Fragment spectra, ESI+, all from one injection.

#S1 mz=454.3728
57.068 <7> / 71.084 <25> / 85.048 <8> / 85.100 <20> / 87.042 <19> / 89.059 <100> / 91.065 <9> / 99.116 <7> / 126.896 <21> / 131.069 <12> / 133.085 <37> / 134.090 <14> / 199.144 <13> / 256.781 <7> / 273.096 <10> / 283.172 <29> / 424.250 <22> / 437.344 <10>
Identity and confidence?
Tentative composition C23H52NO7+. This scan alone may not settle the call. RT = 6.6 min

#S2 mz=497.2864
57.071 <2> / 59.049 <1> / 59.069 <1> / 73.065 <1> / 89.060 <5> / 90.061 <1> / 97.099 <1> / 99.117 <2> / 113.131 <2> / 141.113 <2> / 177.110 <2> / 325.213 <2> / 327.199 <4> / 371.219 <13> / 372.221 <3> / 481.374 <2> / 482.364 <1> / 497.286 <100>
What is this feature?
Tentative composition C28H42NaO6+. Confidence 0.55. RT = 6.8 min.
Fragment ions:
497.286 C28H42NaO6+ precursor
325.213 C20H30NaO2+
99.117 C7H15+
73.065 C4H9O+
59.049 C3H7O+
57.071 C4H9+

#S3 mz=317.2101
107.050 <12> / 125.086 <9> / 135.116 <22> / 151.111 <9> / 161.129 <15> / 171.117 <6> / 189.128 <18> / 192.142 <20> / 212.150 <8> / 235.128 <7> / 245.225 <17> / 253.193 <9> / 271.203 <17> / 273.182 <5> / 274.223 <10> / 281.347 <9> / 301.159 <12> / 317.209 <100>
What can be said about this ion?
Likely formula C20H28O3 ([M+H]+, ion C20H29O3+). RT = 6.9 min

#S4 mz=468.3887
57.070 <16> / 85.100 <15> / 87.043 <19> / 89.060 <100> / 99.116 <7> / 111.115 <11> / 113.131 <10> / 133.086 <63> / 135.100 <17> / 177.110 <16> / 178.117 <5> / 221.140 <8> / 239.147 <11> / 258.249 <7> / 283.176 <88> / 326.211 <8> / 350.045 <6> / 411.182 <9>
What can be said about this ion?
Likely formula C24H50O7 ([M+NH4]+, ion C24H54NO7+). Likely class: Organooxygen compounds. Confidence 0.80. RT = 6.9 min.
Fragment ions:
283.176 C12H27O7+
135.100 C6H15O3+
99.116 C7H15+
87.043 C4H7O2+
85.100 C6H13+
57.070 C4H9+
Chance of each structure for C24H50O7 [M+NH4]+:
0.38 Hexaethylene glycol monododecyl ether, CCCCCCCCCCCCOCCOCCOCCOCCOCCOCCO
0.05 CCCCCCCCCCC(C)OCCOCCOCCOCCOCCOCCO (in silico)
0.57 something else

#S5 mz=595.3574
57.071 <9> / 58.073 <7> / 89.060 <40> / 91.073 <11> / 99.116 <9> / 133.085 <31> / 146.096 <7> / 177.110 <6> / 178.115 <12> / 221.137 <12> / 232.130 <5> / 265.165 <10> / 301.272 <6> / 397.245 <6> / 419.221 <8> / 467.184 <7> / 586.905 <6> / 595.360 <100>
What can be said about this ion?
By mass alone: 146.096 C10H12N+, 99.116 C7H15+, 89.060 C4H9O2+, 57.071 C4H9+. RT = 7.0 min

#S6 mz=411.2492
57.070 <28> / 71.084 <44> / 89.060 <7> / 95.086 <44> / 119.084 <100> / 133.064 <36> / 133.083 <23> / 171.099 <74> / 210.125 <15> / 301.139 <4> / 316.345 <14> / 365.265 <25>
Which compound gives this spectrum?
By mass alone: 95.086 C7H11+, 89.060 C4H9O2+, 57.070 C4H9+. RT = 7.1 min

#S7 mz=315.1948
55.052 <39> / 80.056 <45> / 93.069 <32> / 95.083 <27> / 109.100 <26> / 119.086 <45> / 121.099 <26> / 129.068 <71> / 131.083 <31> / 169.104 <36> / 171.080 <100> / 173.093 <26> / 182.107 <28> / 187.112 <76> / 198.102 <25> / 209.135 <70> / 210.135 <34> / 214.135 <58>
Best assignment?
Likely formula C20H26O3 ([M+H]+, ion C20H27O3+). Much of the strong signal is not assigned to this ion. RT = 7.1 min

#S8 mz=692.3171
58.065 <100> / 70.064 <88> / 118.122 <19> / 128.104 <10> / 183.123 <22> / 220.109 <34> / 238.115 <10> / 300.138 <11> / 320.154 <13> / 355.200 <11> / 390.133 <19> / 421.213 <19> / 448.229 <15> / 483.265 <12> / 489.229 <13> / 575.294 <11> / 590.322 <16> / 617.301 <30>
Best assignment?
By mass alone: 118.122 C6H16NO+, 70.064 C4H8N+, 58.065 C3H8N+. RT = 7.1 min

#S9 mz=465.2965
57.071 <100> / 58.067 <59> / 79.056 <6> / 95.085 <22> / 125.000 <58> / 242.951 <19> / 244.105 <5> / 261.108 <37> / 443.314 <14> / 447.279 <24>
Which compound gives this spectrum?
By mass alone: 95.085 C7H11+, 57.071 C4H9+. RT = 7.2 min

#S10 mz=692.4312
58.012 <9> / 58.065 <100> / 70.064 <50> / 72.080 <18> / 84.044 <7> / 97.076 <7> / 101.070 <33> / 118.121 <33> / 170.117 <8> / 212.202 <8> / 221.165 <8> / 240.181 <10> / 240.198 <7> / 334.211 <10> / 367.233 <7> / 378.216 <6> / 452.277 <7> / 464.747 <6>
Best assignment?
By mass alone: 118.121 C6H16NO+, 101.070 C4H9N2O+, 97.076 C5H9N2+, 84.044 C4H6NO+, 72.080 C4H10N+, 70.064 C4H8N+, 58.065 C3H8N+. RT = 7.2 min

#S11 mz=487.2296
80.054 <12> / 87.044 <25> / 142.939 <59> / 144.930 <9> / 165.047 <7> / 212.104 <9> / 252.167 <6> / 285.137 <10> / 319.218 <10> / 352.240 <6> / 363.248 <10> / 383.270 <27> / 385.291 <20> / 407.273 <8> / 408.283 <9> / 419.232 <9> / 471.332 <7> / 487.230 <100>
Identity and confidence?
Precursor loses SO3 to 407.273. By mass alone: 87.044 C4H7O2+. RT = 7.3 min

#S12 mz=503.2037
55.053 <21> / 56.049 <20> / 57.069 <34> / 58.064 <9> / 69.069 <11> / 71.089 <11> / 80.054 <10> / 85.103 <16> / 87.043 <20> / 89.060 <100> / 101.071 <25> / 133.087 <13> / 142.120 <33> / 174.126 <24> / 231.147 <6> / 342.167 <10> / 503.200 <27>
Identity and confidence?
By mass alone: 101.071 C4H9N2O+, 89.060 C4H9O2+, 87.043 C4H7O2+, 69.069 C5H9+, 58.064 C3H8N+, 57.069 C4H9+, 56.049 C3H6N+. RT = 7.3 min

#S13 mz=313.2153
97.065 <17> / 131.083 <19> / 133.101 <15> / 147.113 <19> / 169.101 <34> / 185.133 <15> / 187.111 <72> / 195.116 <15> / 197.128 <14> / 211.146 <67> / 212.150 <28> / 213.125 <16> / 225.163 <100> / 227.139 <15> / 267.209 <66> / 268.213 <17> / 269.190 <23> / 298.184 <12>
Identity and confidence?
Likely formula C21H28O2 ([M+H]+, ion C21H29O2+). Confidence 0.72. RT = 7.3 min.
Fragment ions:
269.190 C19H25O+
267.209 C20H27+
225.163 C17H21+
195.116 C15H15+
187.111 C13H15O+
169.101 C13H13+
133.101 C10H13+
97.065 C6H9O+

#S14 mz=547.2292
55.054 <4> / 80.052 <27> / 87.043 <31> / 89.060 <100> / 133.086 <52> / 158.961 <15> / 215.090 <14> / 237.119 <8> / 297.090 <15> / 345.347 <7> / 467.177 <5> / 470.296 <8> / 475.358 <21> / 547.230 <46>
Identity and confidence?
By mass alone: 133.086 C6H13O3+, 89.060 C4H9O2+, 87.043 C4H7O2+. RT = 7.3 min

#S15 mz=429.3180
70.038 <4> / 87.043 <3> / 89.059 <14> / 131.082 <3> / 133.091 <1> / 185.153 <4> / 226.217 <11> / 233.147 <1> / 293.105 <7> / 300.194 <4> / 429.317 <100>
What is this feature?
Tentative composition C22H46NaO6+. Another ion of the same compound would help confirm this. RT = 7.4 min

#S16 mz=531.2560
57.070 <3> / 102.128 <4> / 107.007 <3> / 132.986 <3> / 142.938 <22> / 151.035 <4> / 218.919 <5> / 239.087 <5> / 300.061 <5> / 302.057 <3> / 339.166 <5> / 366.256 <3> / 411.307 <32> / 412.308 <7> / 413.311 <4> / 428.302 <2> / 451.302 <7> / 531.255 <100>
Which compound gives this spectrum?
By mass alone: 102.128 C6H16N+, 57.070 C4H9+. RT = 7.4 min

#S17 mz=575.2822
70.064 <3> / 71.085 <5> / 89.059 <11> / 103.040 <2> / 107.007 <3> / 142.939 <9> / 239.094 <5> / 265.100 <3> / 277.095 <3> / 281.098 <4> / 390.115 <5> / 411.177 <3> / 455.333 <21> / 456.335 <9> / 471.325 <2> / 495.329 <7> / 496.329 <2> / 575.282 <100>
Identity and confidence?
By mass alone: 71.085 C5H11+, 70.064 C4H8N+. RT = 7.4 min

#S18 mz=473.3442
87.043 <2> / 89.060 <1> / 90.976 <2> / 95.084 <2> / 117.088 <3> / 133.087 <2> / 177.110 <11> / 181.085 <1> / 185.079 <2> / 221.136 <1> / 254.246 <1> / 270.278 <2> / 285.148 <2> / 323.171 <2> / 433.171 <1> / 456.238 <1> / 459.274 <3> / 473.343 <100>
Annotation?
Tentative composition C24H50NaO7+. RT = 7.4 min

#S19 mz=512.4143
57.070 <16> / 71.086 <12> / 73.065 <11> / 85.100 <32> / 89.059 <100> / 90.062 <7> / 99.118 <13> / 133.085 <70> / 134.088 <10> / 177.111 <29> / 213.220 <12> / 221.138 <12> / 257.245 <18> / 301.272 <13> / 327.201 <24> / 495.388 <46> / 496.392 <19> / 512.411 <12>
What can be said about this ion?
Tentatively Dodecylheptaglycol, CCCCCCCCCCCCOCCOCCOCCOCCOCCOCCOCCO or a related isomer (C26H54O8, [M+NH4]+). Likely class: Organooxygen compounds. Confidence 0.59. RT = 7.4 min.
Fragment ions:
512.411 C26H58NO8+ precursor
495.388 C26H55O8+
327.201 C14H31O8+
221.138 C10H21O5+
213.220 C14H29O+
177.111 C8H17O4+
133.085 C6H13O3+
89.059 C4H9O2+
85.100 C6H13+
73.065 C4H9O+
71.086 C5H11+
57.070 C4H9+
Chance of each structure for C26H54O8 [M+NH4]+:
0.59 Dodecylheptaglycol, CCCCCCCCCCCCOCCOCCOCCOCCOCCOCCOCCO
0.41 something else

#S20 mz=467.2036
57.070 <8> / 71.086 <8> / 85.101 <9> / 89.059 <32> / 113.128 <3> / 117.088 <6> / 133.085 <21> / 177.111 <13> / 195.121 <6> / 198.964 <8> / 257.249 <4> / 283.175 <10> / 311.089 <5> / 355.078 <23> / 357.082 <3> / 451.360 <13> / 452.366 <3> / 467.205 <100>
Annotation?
By mass alone: 89.059 C4H9O2+, 85.101 C6H13+, 71.086 C5H11+, 57.070 C4H9+. RT = 7.4 min

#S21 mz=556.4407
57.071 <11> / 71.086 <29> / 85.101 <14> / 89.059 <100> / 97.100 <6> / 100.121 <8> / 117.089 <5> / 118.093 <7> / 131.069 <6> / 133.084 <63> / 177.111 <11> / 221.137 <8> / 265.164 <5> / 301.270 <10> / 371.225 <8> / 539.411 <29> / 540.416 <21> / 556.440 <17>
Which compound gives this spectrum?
Tentatively Octaethylene glycol monododecyl ether, CCCCCCCCCCCCOCCOCCOCCOCCOCCOCCOCCOCCO or a related isomer (C28H58O9, [M+NH4]+). Likely class: Organooxygen compounds. Confidence 0.54. RT = 7.4 min.
Fragment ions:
556.440 C28H62NO9+ precursor
371.225 C16H35O9+
265.164 C12H25O6+
221.137 C10H21O5+
177.111 C8H17O4+
131.069 C6H11O3+
97.100 C7H13+
89.059 C4H9O2+
85.101 C6H13+
71.086 C5H11+
57.071 C4H9+
Chance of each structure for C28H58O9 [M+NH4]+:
0.54 Octaethylene glycol monododecyl ether, CCCCCCCCCCCCOCCOCCOCCOCCOCCOCCOCCOCCO
0.46 something else

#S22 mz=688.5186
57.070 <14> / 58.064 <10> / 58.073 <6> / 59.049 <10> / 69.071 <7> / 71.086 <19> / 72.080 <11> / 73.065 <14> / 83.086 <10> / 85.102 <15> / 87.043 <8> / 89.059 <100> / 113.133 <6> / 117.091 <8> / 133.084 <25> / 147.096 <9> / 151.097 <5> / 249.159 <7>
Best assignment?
Tentatively CCCCCCCCCCCCOCCOCCOCCOCCOCCOCCOCCOCCOCCOCCOCCO or a related isomer (C34H70O12, [M+NH4]+). Likely class: Organooxygen compounds. Confidence 0.53. RT = 7.6 min.
Fragment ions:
151.097 C6H15O4+
117.091 C6H13O2+
113.133 C8H17+
89.059 C4H9O2+
85.102 C6H13+
83.086 C6H11+
73.065 C4H9O+
71.086 C5H11+
69.071 C5H9+
59.049 C3H7O+
57.070 C4H9+
Chance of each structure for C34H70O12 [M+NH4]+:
0.53 CCCCCCCCCCCCOCCOCCOCCOCCOCCOCCOCCOCCOCCOCCOCCO
0.47 something else

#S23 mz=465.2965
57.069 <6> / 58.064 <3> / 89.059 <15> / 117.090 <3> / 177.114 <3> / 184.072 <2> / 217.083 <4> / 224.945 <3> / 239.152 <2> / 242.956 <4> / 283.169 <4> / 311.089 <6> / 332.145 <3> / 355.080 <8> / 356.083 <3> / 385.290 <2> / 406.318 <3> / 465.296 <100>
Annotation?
Tentative composition C28H42NaO4+. Another ion of the same compound would help confirm this. RT = 7.6 min

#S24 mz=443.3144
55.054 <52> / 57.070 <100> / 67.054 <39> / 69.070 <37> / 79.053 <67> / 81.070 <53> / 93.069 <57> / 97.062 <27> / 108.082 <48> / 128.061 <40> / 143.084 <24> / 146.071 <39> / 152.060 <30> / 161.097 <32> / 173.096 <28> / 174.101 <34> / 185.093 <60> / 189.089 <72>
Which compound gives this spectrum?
Tentative composition C28H43O4+. Confidence 0.79. RT = 7.7 min.
Fragment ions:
173.096 C12H13O+
128.061 C10H8+•
93.069 C7H9+
81.070 C6H9+
79.053 C6H7+
69.070 C5H9+
67.054 C5H7+
57.070 C4H9+
55.054 C4H7+

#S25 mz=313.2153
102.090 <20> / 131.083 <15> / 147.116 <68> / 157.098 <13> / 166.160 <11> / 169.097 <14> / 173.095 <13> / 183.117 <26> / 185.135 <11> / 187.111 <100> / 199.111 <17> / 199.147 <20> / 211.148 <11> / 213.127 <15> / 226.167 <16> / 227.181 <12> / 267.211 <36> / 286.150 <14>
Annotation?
Likely formula C21H28O2 ([M+H]+, ion C21H29O2+). Confidence 0.70. RT = 7.7 min.
Fragment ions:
267.211 C20H27+
213.127 C15H17O+
211.148 C16H19+
199.147 C15H19+
199.111 C14H15O+
187.111 C13H15O+
183.117 C14H15+
173.095 C12H13O+
147.116 C11H15+

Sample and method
Source: Tolypocladium inflatum
MS platform: 6545 Q-TOF LC/MS
Preparation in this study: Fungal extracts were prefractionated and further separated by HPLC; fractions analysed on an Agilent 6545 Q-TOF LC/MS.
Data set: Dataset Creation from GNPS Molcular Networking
